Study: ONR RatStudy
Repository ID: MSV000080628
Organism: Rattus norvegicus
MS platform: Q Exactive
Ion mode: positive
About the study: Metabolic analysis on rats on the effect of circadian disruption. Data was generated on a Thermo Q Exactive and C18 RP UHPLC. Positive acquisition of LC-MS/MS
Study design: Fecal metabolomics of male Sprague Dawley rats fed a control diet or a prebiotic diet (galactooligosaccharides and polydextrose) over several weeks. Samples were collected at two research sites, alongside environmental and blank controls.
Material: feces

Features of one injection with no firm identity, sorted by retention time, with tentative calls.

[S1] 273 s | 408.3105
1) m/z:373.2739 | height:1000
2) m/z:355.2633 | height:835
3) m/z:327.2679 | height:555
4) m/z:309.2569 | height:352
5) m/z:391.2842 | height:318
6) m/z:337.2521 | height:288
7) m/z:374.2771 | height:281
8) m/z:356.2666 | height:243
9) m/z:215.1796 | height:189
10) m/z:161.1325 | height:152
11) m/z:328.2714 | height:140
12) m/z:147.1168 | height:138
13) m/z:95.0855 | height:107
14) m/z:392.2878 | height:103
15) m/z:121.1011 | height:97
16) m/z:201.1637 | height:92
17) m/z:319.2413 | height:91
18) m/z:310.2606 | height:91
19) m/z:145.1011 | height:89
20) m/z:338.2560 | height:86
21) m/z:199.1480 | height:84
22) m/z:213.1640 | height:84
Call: Tentatively 12-Ketolithocholic acid, CC(CCC(=O)O)C1CCC2C3CCC4CC(O)CCC4(C)C3CC(=O)C12C (C24H38O4, [M+NH4]+). Class: Steroids and steroid derivatives.
Structure candidates for C24H38O4 [M+NH4]+, most likely first: 0.57 12-Ketolithocholic acid, CC(CCC(=O)O)C1CCC2C3CCC4CC(O)CCC4(C)C3CC(=O)C12C; 0.07 7beta-Hydroxy-12-oxo-5beta-cholan-24-oic Acid, CC(CCC(=O)O)C1CCC2C3C(O)CC4CCCCC4(C)C3CC(=O)C12C; 0.06 3a,7k-chenodeoxy-cholic-acid, CC(CCC(=O)O)C1CCC2C3C(=O)CC4CC(O)CCC4(C)C3CCC12C; 0.30 not listed
Peak assignments: 95.0855 C7H11+; 121.1011 C9H13+; 145.1011 C11H13+; 147.1168 C11H15+; 161.1325 C12H17+; 199.1480 C15H19+; 201.1637 C15H21+; 213.1640 C16H21+; 215.1796 C16H23+; 309.2569 C23H33+ (CH9NO4 lost); 319.2413 C24H31+ (H11NO4 lost); 327.2679 C23H35O+ (CH7NO3 lost); 337.2521 C24H33O+ (H9NO3 lost); 355.2633 C24H35O2+ (2 H2O + NH3 lost); 373.2739 C24H37O3+ (H2O + NH3 lost); 391.2842 C24H39O4+ (NH3 lost)

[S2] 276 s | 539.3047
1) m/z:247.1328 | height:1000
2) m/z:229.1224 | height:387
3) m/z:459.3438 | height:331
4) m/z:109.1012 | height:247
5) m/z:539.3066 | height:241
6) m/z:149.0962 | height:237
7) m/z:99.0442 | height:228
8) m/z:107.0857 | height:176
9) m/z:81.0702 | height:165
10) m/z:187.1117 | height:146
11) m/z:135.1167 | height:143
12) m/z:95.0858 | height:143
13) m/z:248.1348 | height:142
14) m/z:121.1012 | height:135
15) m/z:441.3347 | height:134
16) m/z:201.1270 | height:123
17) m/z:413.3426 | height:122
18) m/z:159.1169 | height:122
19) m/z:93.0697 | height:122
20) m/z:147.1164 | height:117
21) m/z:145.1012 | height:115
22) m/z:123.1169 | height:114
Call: Tentative composition C27H48NaO7S+. This ion alone may not settle the call.
Peak assignments: 81.0702 C6H9+; 93.0697 C7H9+; 95.0858 C7H11+; 99.0442 C5H7O2+; 107.0857 C8H11+; 109.1012 C8H13+; 121.1012 C9H13+; 123.1169 C9H15+; 135.1167 C10H15+; 145.1012 C11H13+; 147.1164 C11H15+; 149.0962 C10H13O+; 159.1169 C12H15+; 187.1117 C13H15O+; 201.1270 C14H17O+; 247.1328 C15H19O3+; 441.3347 C27H46NaO3+ (H2O4S lost); 459.3438 C27H48NaO4+ (SO3 lost); 539.3066 precursor

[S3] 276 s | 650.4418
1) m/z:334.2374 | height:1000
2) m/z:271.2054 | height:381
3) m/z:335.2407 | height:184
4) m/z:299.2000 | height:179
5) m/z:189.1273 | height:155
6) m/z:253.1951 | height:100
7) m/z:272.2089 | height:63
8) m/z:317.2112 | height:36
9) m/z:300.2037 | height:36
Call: Tentative composition C40H60NO6+. This ion alone may not settle the call.
Peak assignments: 189.1273 C13H17O+; 253.1951 C19H25+; 271.2054 C19H27O+; 299.2000 C20H27O2+; 334.2374 C20H32NO3+
